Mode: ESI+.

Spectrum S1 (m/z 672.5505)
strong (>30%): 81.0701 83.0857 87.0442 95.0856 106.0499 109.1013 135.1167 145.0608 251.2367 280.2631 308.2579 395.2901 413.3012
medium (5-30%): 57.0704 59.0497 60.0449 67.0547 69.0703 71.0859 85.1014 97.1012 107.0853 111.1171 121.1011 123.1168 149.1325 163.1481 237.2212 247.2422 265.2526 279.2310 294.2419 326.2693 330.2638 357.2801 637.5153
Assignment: Tentatively CC(C)CCCCCCCCCCCC(=O)OC(CCCCCCCCCCCC(C)C)CC(=O)NCC(=O)NC(CO)C(=O)O or a related isomer (C37H70N2O7, [M+NH4]+). Likely class: Carboxylic acids and derivatives. (p = 0.52). Eluted at 7.1 min.
Candidates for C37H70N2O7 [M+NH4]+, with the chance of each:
20% CC(C)CCCCCCCCCCCC(=O)OC(CCCCCCCCCCCC(C)C)CC(=O)NCC(=O)NC(CO)C(=O)O
80% other
Peak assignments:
m/z 57.0704 C4H9+
m/z 59.0497 C3H7O+
m/z 60.0449 C2H6NO+
m/z 67.0547 C5H7+
m/z 69.0703 C5H9+
m/z 71.0859 C5H11+
m/z 81.0701 C6H9+
m/z 83.0857 C6H11+
m/z 85.1014 C6H13+
m/z 87.0442 C4H7O2+
m/z 95.0856 C7H11+
m/z 97.1012 C7H13+
m/z 106.0499 C3H8NO3+
m/z 107.0853 C8H11+
m/z 109.1013 C8H13+
m/z 111.1171 C8H15+
m/z 123.1168 C9H15+
m/z 145.0608 C5H9N2O3+
m/z 149.1325 C11H17+
m/z 163.1481 C12H19+
m/z 237.2212 C16H29O+
m/z 247.2422 C18H31+
m/z 251.2367 C17H31O+
m/z 265.2526 C18H33O+
m/z 279.2310 C18H31O2+
m/z 280.2631 C18H34NO+
m/z 294.2419 C18H32NO2+
m/z 308.2579 C19H34NO2+
m/z 326.2693 C19H36NO3+
m/z 330.2638 C18H36NO4+
m/z 357.2801 C24H37O2+
m/z 413.3012 C22H41N2O5+
m/z 637.5153 C37H69N2O6+

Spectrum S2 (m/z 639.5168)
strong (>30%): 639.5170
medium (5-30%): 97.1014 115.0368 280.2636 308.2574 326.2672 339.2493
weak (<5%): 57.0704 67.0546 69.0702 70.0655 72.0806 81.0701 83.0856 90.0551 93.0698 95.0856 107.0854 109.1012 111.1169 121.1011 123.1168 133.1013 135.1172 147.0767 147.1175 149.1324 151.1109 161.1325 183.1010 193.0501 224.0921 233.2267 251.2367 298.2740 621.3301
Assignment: Small ions: 161.1325 C12H17+, 149.1324 C11H17+, 147.1175 C11H15+, 133.1013 C10H13+, 123.1168 C9H15+, 111.1169 C8H15+, 109.1012 C8H13+, 107.0854 C8H11+, 97.1014 C7H13+, 95.0856 C7H11+, 93.0698 C7H9+, 90.0551 C3H8NO2+, 83.0856 C6H11+, 81.0701 C6H9+, 72.0806 C4H10N+, 70.0655 C4H8N+, 69.0702 C5H9+, 67.0546 C5H7+, 57.0704 C4H9+. Formula: undetermined. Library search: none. Eluted at 7.2 min.

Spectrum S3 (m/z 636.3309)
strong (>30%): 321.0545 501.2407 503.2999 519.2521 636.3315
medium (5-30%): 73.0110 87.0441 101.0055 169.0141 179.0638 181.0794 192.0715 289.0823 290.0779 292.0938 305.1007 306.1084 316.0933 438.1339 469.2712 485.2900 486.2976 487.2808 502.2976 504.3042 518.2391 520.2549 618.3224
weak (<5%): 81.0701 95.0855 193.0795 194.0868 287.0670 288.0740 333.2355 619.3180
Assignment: Mass differences fit H2O to 618.3224. Small ions: 87.0441 C4H7O2+. Formula: undetermined. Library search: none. Eluted at 6.9 min.

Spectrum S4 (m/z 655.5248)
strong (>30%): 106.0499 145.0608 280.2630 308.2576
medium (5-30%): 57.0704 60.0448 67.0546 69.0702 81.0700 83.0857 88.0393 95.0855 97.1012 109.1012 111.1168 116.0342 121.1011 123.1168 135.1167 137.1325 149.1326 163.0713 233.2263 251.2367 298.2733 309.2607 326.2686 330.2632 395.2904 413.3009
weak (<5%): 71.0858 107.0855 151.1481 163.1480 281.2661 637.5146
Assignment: Likely formula C37H70N2O7 ([M+H]+, ion C37H71N2O7+). (p = 1.00). Eluted at 6.9 min.
Candidates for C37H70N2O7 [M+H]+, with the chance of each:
30% CC(C)CCCCCCCCCCCC(=O)OC(CCCCCCCCCCCC(C)C)CC(=O)NCC(=O)NC(CO)C(=O)O
3% NAGlySer 15:0/17:0, CCCCCCCCCCCCCCC(=O)OC(CCCCCCCC)CCCCCCCC(=O)NCC(=O)NC(CO)C(=O)O
67% other
Peak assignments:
m/z 57.0704 C4H9+
m/z 60.0448 C2H6NO+
m/z 67.0546 C5H7+
m/z 69.0702 C5H9+
m/z 71.0858 C5H11+
m/z 81.0700 C6H9+
m/z 83.0857 C6H11+
m/z 88.0393 C3H6NO2+
m/z 95.0855 C7H11+
m/z 97.1012 C7H13+
m/z 106.0499 C3H8NO3+
m/z 109.1012 C8H13+
m/z 111.1168 C8H15+
m/z 116.0342 C4H6NO3+
m/z 123.1168 C9H15+
m/z 137.1325 C10H17+
m/z 145.0608 C5H9N2O3+
m/z 149.1326 C11H17+
m/z 151.1481 C11H19+
m/z 163.0713 C5H11N2O4+
m/z 163.1480 C12H19+
m/z 233.2263 C17H29+
m/z 251.2367 C17H31O+
m/z 280.2630 C18H34NO+
m/z 298.2733 C18H36NO2+
m/z 308.2576 C19H34NO2+
m/z 326.2686 C19H36NO3+
m/z 330.2632 C18H36NO4+
m/z 395.2904 C22H39N2O4+
m/z 413.3009 C22H41N2O5+
m/z 637.5146 C37H69N2O6+

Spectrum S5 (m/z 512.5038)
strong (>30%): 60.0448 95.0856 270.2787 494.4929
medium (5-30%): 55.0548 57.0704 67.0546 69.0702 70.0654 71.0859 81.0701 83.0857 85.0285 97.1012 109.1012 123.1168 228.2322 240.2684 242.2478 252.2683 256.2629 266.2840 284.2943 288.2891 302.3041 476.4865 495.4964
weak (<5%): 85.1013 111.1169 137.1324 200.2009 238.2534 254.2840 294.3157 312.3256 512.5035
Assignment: Likely the lipid Cer 32:0;O2 (C32H65NO3, [M+H]+). (p = 0.86). Eluted at 7.4 min.
Peak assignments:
m/z 55.0548 C4H7+
m/z 57.0704 C4H9+
m/z 60.0448 C2H6NO+
m/z 67.0546 C5H7+
m/z 69.0702 C5H9+
m/z 70.0654 C4H8N+
m/z 71.0859 C5H11+
m/z 81.0701 C6H9+
m/z 83.0857 C6H11+
m/z 85.0285 C4H5O2+
m/z 85.1013 C6H13+
m/z 95.0856 C7H11+
m/z 97.1012 C7H13+
m/z 109.1012 C8H13+
m/z 111.1169 C8H15+
m/z 123.1168 C9H15+
m/z 228.2322 C14H30NO+
m/z 238.2534 C16H32N+
m/z 240.2684 C16H34N+
m/z 242.2478 C15H32NO+
m/z 252.2683 C17H34N+
m/z 256.2629 C16H34NO+
m/z 266.2840 C18H36N+
m/z 270.2787 C17H36NO+
m/z 284.2943 C18H38NO+
m/z 288.2891 C17H38NO2+
m/z 302.3041 C18H40NO2+
m/z 476.4865 C32H62NO+
m/z 494.4929 C32H64NO2+
m/z 512.5035 C32H66NO3+ precursor

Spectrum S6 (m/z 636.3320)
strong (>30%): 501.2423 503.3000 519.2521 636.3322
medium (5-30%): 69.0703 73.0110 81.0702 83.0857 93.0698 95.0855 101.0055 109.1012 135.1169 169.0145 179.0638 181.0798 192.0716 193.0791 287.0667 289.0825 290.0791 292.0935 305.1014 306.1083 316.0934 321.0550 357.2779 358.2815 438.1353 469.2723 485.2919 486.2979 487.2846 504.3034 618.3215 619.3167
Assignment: Mass differences fit H2O to 618.3215. Small ions: 109.1012 C8H13+, 95.0855 C7H11+, 93.0698 C7H9+, 83.0857 C6H11+, 81.0702 C6H9+, 69.0703 C5H9+. Formula: undetermined. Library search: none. Eluted at 7.1 min.

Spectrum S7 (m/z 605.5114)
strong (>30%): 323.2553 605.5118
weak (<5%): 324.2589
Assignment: Likely formula C36H70O5 ([M+Na]+, ion C36H70NaO5+). Another ion of the same compound would help confirm this. (p = 0.83). Eluted at 7.1 min.
Peak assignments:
m/z 323.2553 C18H36NaO3+
m/z 605.5118 C36H70NaO5+ precursor

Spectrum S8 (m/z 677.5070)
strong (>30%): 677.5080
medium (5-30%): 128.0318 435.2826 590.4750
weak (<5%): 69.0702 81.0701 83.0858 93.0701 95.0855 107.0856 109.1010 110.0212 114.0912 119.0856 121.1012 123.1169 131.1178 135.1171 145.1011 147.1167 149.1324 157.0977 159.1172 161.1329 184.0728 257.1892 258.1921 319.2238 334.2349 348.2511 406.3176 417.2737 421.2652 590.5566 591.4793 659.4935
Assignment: Tentatively CC(C)CCCCCCCCCCCC(=O)OC(CCCCCCCCCCCC(C)C)CC(=O)NCC(=O)NC(CO)C(=O)O or a related isomer (C37H70N2O7, [M+Na]+). (p = 0.50). Eluted at 7.1 min.
Candidates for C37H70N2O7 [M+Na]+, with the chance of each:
34% CC(C)CCCCCCCCCCCC(=O)OC(CCCCCCCCCCCC(C)C)CC(=O)NCC(=O)NC(CO)C(=O)O
8% NAGlySer 15:0/17:0, CCCCCCCCCCCCCCC(=O)OC(CCCCCCCC)CCCCCCCC(=O)NCC(=O)NC(CO)C(=O)O
4% CCCC(C)CCCCCCCCCC(CC(=O)NCC(=O)NC(CO)C(=O)O)OC(=O)CCCCCCCCCCCC(C)C
54% other
Peak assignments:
m/z 69.0702 C5H9+
m/z 81.0701 C6H9+
m/z 83.0858 C6H11+
m/z 93.0701 C7H9+
m/z 95.0855 C7H11+
m/z 107.0856 C8H11+
m/z 109.1010 C8H13+
m/z 110.0212 C3H5NNaO2+
m/z 114.0912 C6H12NO+
m/z 119.0856 C9H11+
m/z 123.1169 C9H15+
m/z 128.0318 C3H7NNaO3+
m/z 131.1178 C6H15N2O+
m/z 145.1011 C11H13+
m/z 147.1167 C11H15+
m/z 149.1324 C11H17+
m/z 159.1172 C12H15+
m/z 161.1329 C12H17+
m/z 334.2349 C18H33NNaO3+
m/z 406.3176 C21H44NO6+
m/z 417.2737 C22H38N2NaO4+
m/z 421.2652 C21H38N2NaO5+
m/z 435.2826 C22H40N2NaO5+
m/z 659.4935 C37H68N2NaO6+
m/z 677.5080 C37H70N2NaO7+ precursor

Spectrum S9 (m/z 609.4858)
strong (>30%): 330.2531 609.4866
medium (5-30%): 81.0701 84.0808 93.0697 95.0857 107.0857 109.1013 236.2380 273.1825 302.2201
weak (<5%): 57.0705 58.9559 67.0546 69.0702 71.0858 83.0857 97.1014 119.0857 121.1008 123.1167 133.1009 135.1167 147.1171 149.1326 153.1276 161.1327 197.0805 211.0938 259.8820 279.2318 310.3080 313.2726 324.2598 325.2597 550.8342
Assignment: Small ions: 133.1009 C10H13+, 123.1167 C9H15+, 119.0857 C9H11+, 109.1013 C8H13+, 107.0857 C8H11+, 95.0857 C7H11+, 93.0697 C7H9+, 84.0808 C5H10N+, 83.0857 C6H11+, 81.0701 C6H9+, 71.0858 C5H11+, 69.0702 C5H9+, 67.0546 C5H7+. Ranked ion formulas (unconfirmed): C32H69N2O6S+ 0.14. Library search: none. Eluted at 7.1 min.

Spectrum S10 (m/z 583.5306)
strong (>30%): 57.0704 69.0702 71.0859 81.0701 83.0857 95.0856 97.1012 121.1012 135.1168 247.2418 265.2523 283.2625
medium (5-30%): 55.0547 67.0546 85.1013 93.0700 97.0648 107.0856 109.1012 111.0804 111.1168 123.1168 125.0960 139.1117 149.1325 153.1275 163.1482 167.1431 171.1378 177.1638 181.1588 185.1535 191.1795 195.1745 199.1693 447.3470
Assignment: Likely formula C36H70O5 ([M+H]+, ion C36H71O5+). (p = 0.89). Eluted at 7.1 min.
Candidates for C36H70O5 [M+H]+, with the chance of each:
21% 12-(12-hydroxyoctadecanoyloxy)octadecanoic acid, CCCCCCC(O)CCCCCCCCCCC(=O)OC(CCCCCC)CCCCCCCCCCC(=O)O
5% 12-(7-hydroxyoctadecanoyloxy)octadecanoic acid, CCCCCCCCCCCC(O)CCCCCC(=O)OC(CCCCCC)CCCCCCCCCCC(=O)O
4% 8-hydroxyoctadecanoyl 8-hydroxyoctadecanoate, CCCCCCCCCCC(O)CCCCCCC(=O)OC(=O)CCCCCCC(O)CCCCCCCCCC
3% 12-hydroxyoctadecanoyl 12-hydroxyoctadecanoate, CCCCCCC(O)CCCCCCCCCCC(=O)OC(=O)CCCCCCCCCCC(O)CCCCCC
3% 4-hydroxyoctadecanoyl 4-hydroxyoctadecanoate, CCCCCCCCCCCCCCC(O)CCC(=O)OC(=O)CCC(O)CCCCCCCCCCCCCC
64% other
Peak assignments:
m/z 55.0547 C4H7+
m/z 57.0704 C4H9+
m/z 67.0546 C5H7+
m/z 69.0702 C5H9+
m/z 71.0859 C5H11+
m/z 81.0701 C6H9+
m/z 83.0857 C6H11+
m/z 85.1013 C6H13+
m/z 93.0700 C7H9+
m/z 95.0856 C7H11+
m/z 97.0648 C6H9O+
m/z 97.1012 C7H13+
m/z 107.0856 C8H11+
m/z 109.1012 C8H13+
m/z 111.0804 C7H11O+
m/z 111.1168 C8H15+
m/z 123.1168 C9H15+
m/z 125.0960 C8H13O+
m/z 139.1117 C9H15O+
m/z 149.1325 C11H17+
m/z 153.1275 C10H17O+
m/z 163.1482 C12H19+
m/z 167.1431 C11H19O+
m/z 171.1378 C10H19O2+
m/z 177.1638 C13H21+
m/z 181.1588 C12H21O+
m/z 185.1535 C11H21O2+
m/z 191.1795 C14H23+
m/z 195.1745 C13H23O+
m/z 199.1693 C12H23O2+
m/z 247.2418 C18H31+
m/z 265.2523 C18H33O+
m/z 283.2625 C18H35O2+

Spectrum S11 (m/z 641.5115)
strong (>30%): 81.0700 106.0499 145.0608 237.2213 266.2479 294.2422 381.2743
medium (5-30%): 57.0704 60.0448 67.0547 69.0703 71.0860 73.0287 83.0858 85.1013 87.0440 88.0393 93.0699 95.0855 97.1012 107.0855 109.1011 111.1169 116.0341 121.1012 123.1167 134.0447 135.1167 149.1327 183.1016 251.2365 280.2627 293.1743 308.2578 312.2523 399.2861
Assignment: Likely formula C36H68N2O7 ([M+H]+, ion C36H69N2O7+). (p = 0.97). Eluted at 6.9 min.
Candidates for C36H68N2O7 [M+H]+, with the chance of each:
10% CC(C)CCCCCCCCCCCC(=O)OC(CCCCCCCCCCC(C)C)CC(=O)NCC(=O)NC(CO)C(=O)O
8% Topostin D (D640), CCCCCCCCCCCCCC(CC(=O)NCC(=O)NC(CO)C(=O)O)OC(=O)CCCCCCCCCCCC(C)C
82% other
Peak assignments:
m/z 57.0704 C4H9+
m/z 60.0448 C2H6NO+
m/z 67.0547 C5H7+
m/z 69.0703 C5H9+
m/z 71.0860 C5H11+
m/z 73.0287 C3H5O2+
m/z 81.0700 C6H9+
m/z 83.0858 C6H11+
m/z 85.1013 C6H13+
m/z 87.0440 C4H7O2+
m/z 88.0393 C3H6NO2+
m/z 93.0699 C7H9+
m/z 95.0855 C7H11+
m/z 97.1012 C7H13+
m/z 106.0499 C3H8NO3+
m/z 107.0855 C8H11+
m/z 109.1011 C8H13+
m/z 111.1169 C8H15+
m/z 116.0341 C4H6NO3+
m/z 123.1167 C9H15+
m/z 134.0447 C4H8NO4+
m/z 145.0608 C5H9N2O3+
m/z 149.1327 C11H17+
m/z 183.1016 C10H15O3+
m/z 237.2213 C16H29O+
m/z 251.2365 C17H31O+
m/z 266.2479 C17H32NO+
m/z 280.2627 C18H34NO+
m/z 293.1743 C17H25O4+
m/z 294.2422 C18H32NO2+
m/z 308.2578 C19H34NO2+
m/z 312.2523 C18H34NO3+
m/z 381.2743 C21H37N2O4+
m/z 399.2861 C21H39N2O5+

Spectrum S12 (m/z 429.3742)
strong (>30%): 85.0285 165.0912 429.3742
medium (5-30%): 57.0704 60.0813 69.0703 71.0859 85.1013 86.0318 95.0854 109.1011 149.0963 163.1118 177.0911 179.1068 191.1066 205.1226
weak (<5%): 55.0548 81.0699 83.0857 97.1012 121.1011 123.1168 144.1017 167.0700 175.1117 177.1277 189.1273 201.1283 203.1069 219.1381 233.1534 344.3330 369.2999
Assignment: Ion formula C29H49O2+; adduct and structure open. Likely class: Prenol lipids. A better scan would help confirm this. (p = 0.91). Eluted at 6.9 min.
Candidates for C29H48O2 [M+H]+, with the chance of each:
23% Cc1c(C)c2c(c(C)c1O)CCC(C)(C=CCC(C)CCCC(C)CCCC(C)C)O2
5% CC(=CCC1=C(C)C(=O)C(C)=C(C)C1=O)CCCC(C)CCCC(C)CCCC(C)C
72% other
Peak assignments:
m/z 57.0704 C4H9+
m/z 69.0703 C5H9+
m/z 71.0859 C5H11+
m/z 81.0699 C6H9+
m/z 85.0285 C4H5O2+
m/z 85.1013 C6H13+
m/z 95.0854 C7H11+
m/z 109.1011 C8H13+
m/z 149.0963 C10H13O+
m/z 163.1118 C11H15O+
m/z 165.0912 C10H13O2+
m/z 177.0911 C11H13O2+
m/z 179.1068 C11H15O2+
m/z 191.1066 C12H15O2+
m/z 203.1069 C13H15O2+
m/z 205.1226 C13H17O2+
m/z 219.1381 C14H19O2+
m/z 429.3742 C29H49O2+ precursor

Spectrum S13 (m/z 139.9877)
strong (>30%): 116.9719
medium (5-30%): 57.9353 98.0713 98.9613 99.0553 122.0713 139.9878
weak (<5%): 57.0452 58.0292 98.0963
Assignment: Reads as inorganic or metal-containing ion. A better scan would help confirm this. (p = 0.78). Eluted at 6.9 min.

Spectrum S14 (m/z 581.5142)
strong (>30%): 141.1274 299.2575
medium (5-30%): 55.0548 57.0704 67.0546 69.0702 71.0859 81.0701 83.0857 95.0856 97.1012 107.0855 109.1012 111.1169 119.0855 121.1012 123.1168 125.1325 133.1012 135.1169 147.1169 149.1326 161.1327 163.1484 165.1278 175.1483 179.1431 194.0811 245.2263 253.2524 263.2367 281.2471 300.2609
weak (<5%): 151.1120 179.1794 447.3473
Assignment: Ranked ion formulas (unconfirmed): C36H69O5+ 0.74. If right, neutral C36H68O5, [M+H]+. Assuming C36H69O5+: peaks explained: 299.2575 C18H35O3+, 281.2471 C18H33O2+, 263.2367 C18H31O+, 253.2524 C17H33O+, 245.2263 C18H29+, 179.1794 C13H23+, 179.1431 C12H19O+, 175.1483 C13H19+, 165.1278 C11H17O+, 163.1484 C12H19+, 161.1327 C12H17+, 151.1120 C10H15O+, 149.1326 C11H17+, 147.1169 C11H15+, 141.1274 C9H17O+, 133.1012 C10H13+, 125.1325 C9H17+, 123.1168 C9H15+, 119.0855 C9H11+, 111.1169 C8H15+, 109.1012 C8H13+, 107.0855 C8H11+, 97.1012 C7H13+, 95.0856 C7H11+, 83.0857 C6H11+, 81.0701 C6H9+, 71.0859 C5H11+, 69.0702 C5H9+, 67.0546 C5H7+, 57.0704 C4H9+, 55.0548 C4H7+. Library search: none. Eluted at 7.0 min.

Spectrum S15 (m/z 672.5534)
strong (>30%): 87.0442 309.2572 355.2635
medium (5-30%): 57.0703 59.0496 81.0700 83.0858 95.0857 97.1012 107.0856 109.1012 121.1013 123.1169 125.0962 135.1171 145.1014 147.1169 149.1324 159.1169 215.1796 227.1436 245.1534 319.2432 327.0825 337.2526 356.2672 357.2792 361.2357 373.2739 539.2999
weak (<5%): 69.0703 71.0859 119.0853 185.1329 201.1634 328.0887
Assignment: Ranked ion formulas (unconfirmed): C42H74NO5+ 0.52. If right, neutral C42H70O5, [M+NH4]+. Assuming C42H74NO5+: peaks explained: 373.2739 C24H37O3+, 361.2357 C22H33O4+, 357.2792 C24H37O2+, 355.2635 C24H35O2+, 337.2526 C24H33O+, 319.2432 C24H31+, 309.2572 C23H33+, 245.1534 C16H21O2+, 227.1436 C16H19O+, 215.1796 C16H23+, 201.1634 C15H21+, 185.1329 C14H17+, 159.1169 C12H15+, 149.1324 C11H17+, 147.1169 C11H15+, 145.1014 C11H13+, 125.0962 C8H13O+, 123.1169 C9H15+, 119.0853 C9H11+, 109.1012 C8H13+, 107.0856 C8H11+, 97.1012 C7H13+, 95.0857 C7H11+, 87.0442 C4H7O2+, 83.0858 C6H11+, 81.0700 C6H9+, 71.0859 C5H11+, 69.0703 C5H9+, 59.0496 C3H7O+, 57.0703 C4H9+. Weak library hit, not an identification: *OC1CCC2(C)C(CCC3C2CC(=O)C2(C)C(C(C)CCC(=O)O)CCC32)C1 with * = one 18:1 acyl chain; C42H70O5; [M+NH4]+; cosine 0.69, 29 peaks. Eluted at 7.3 min.

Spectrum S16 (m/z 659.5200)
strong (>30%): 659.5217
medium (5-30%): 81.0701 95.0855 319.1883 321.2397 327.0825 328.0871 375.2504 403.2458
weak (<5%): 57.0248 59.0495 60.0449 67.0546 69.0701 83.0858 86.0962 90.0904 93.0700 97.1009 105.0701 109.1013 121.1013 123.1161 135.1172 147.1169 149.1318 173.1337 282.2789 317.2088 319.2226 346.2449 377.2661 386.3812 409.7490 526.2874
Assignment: Likely formula C39H72O6 ([M+Na]+, ion C39H72NaO6+). A better scan would help confirm this. (p = 0.77). Eluted at 7.3 min.
Candidates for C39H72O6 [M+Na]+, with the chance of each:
9% CCCCCCC(O)CC=CCCCCCCCC(=O)OCCCOC(=O)CCCCCCCC=CCC(O)CCCCCC
4% CCCCCCCCC1OC1CCCCCCCC(=O)OCC(C)OC(=O)CCCCCCCC1OC1CCCCCCCC
87% other
Peak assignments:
m/z 59.0495 C3H7O+
m/z 67.0546 C5H7+
m/z 69.0701 C5H9+
m/z 81.0701 C6H9+
m/z 83.0858 C6H11+
m/z 93.0700 C7H9+
m/z 95.0855 C7H11+
m/z 97.1009 C7H13+
m/z 105.0701 C8H9+
m/z 109.1013 C8H13+
m/z 123.1161 C9H15+
m/z 147.1169 C11H15+
m/z 149.1318 C11H17+
m/z 173.1337 C13H17+
m/z 319.2226 C18H32NaO3+
m/z 321.2397 C18H34NaO3+
m/z 375.2504 C21H36NaO4+
m/z 403.2458 C22H36NaO5+
m/z 659.5217 C39H72NaO6+ precursor

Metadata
Organism or sample type: Homo sapiens
Acquired on: Q Exactive
Extract: ethanol-water (9:1)
Method: C18 positive ESI, Q Exactive
Material: feces
Clinical group: healthy
Dataset: Amerindians UrbanizationGradient
Accession: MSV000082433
